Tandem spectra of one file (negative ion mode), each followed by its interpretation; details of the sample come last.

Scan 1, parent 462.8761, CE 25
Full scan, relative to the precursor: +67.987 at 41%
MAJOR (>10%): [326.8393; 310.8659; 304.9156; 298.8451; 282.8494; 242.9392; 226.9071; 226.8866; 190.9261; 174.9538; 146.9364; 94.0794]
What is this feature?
Reads as inorganic or metal-containing ion. It comes off at 1405 s.

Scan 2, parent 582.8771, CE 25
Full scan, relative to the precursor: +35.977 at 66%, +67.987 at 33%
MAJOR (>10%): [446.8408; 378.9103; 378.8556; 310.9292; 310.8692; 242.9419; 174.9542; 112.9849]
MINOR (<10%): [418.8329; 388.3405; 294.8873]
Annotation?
Reads as inorganic or metal-containing ion. It comes off at 1405 s.

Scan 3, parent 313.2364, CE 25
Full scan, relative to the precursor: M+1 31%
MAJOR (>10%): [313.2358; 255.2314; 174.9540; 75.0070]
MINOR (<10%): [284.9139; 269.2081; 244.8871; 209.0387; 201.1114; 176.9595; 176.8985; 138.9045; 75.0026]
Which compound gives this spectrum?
Best ion formula, uncertain: C18H33O4-. It comes off at 1404 s.

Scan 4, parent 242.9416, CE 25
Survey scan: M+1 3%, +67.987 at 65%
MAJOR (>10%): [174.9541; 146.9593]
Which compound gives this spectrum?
Reads as inorganic or metal-containing ion. This scan alone may not settle the call. It comes off at 1406 s.

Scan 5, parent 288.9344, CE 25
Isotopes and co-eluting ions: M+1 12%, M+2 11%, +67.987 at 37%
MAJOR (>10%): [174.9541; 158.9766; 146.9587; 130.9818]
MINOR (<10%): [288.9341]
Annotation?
Reads as inorganic or metal-containing ion. It comes off at 1407 s.

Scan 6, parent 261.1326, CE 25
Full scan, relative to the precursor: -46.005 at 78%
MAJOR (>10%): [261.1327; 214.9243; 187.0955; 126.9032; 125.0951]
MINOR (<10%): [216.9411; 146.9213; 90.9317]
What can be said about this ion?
Best ion formula, uncertain: C12H21O6-. This scan alone may not settle the call. It comes off at 1405 s.

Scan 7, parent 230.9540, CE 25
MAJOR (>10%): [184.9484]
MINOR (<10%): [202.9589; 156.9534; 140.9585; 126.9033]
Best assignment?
Reads as inorganic or metal-containing ion. It comes off at 1405 s.

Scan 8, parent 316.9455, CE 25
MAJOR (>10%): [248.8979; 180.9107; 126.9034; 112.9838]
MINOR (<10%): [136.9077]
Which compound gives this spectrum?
Reads as inorganic or metal-containing ion. The spectrum may be mixed. It comes off at 1404 s.

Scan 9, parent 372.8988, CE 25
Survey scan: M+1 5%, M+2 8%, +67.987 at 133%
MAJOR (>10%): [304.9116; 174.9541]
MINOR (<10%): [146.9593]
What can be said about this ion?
Reads as inorganic or metal-containing ion. It comes off at 1404 s.

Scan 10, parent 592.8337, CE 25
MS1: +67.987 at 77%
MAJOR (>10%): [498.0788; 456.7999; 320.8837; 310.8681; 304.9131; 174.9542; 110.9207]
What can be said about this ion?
Reads as inorganic or metal-containing ion. It comes off at 1404 s.

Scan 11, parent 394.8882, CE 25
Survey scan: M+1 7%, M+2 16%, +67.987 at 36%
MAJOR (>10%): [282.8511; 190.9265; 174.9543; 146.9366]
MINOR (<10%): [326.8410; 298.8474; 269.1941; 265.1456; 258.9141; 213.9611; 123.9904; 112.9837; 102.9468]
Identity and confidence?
Reads as inorganic or metal-containing ion. It comes off at 1406 s.

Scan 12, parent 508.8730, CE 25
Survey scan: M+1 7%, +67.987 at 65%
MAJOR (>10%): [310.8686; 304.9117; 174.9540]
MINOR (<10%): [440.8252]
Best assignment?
Reads as inorganic or metal-containing ion. It comes off at 1406 s.

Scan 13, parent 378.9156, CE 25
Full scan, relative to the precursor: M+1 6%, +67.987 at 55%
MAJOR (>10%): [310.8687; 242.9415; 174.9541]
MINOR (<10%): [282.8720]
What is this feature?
Reads as inorganic or metal-containing ion. It comes off at 1405 s.

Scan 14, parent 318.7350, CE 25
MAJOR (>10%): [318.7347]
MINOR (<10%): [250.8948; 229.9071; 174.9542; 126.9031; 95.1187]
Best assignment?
Reads as inorganic or metal-containing ion. This scan alone may not settle the call. It comes off at 1406 s.

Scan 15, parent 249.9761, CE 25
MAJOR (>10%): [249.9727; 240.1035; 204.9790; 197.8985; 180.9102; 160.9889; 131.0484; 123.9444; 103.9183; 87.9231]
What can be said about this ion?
Reads as inorganic or metal-containing ion. It comes off at 1405 s.

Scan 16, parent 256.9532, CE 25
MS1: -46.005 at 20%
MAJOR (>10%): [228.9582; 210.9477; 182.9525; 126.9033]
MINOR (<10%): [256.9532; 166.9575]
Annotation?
Reads as inorganic or metal-containing ion. It comes off at 1405 s.

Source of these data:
Species: Mus musculus
Instrument: Thermo Q Exactive Plus Orbitrap
Sample: treatment: high-fat diet; genotype: wild type; time: 16 weeks; material: liver; method: negative mode, reversed phase C18; chromatography: Reversed phase; ACQUITY UPLC CSH C18 (100 x 2.1mm,1.7um)
Dataset: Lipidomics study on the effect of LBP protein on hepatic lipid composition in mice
